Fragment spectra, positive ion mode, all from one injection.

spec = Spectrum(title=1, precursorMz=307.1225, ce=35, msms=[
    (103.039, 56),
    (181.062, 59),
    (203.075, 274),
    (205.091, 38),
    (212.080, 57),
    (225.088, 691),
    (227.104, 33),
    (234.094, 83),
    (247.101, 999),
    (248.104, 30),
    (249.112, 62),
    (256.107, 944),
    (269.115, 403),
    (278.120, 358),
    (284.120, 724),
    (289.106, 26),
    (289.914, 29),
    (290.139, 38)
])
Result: Reads as calcium adduct ion (CaC15H23O4+).

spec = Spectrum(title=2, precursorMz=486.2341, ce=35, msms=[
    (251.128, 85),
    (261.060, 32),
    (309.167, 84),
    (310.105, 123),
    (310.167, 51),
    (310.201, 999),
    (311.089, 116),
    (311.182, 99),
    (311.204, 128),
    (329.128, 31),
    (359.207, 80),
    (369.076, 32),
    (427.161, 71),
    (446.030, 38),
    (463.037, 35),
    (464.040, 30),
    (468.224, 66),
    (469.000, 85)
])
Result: Tentative composition C23H36NO10+.
Fragment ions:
  251.128 C14H19O4+
  309.167 C17H25O5+
  310.167 C16H24NO5+
  310.201 C17H28NO4+
  311.182 C17H27O5+
  359.207 C18H31O7+
  427.161 C20H27O10+ (loss of C3H9N)
  468.224 C23H34NO9+ (loss of H2O)

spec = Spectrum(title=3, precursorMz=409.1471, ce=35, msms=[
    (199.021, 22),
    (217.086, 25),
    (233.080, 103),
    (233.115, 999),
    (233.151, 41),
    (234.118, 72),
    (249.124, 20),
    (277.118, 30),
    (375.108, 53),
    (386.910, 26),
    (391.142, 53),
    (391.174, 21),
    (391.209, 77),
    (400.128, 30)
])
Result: Ion C18H26NaO9+, likely [M+Na]+ of C18H26O9; structure open.
Fragment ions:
  233.115 C12H18NaO3+
  233.151 C13H22NaO2+
